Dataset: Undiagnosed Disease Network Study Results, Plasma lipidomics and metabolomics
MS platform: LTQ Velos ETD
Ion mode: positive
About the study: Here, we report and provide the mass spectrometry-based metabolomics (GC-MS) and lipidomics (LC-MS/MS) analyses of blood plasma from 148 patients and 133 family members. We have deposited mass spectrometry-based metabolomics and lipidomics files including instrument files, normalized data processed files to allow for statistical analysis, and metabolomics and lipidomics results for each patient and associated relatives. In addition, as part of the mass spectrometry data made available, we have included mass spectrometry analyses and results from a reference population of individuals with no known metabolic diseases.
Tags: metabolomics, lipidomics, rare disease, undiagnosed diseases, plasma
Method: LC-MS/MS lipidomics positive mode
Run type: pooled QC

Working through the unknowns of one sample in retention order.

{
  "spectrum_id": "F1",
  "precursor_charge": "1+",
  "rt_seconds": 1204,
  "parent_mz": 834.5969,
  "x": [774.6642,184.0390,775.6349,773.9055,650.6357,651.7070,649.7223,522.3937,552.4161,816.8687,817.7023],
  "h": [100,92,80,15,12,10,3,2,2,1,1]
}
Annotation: The ion is C48H85NO8P+. A better scan would help confirm this.

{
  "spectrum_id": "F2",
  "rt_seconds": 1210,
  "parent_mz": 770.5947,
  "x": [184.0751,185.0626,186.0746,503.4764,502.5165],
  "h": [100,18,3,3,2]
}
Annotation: Tentatively the lipid PC 36:2 (C44H84NO8P, [M+H-H2O]+). What was isolated is the M+2 isotope of that ion.

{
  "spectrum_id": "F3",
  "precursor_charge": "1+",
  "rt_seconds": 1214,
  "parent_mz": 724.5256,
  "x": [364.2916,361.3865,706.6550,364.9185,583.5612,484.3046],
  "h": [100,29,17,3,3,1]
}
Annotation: Best ion formula, uncertain: C41H75NO7P+. A better scan would help confirm this.
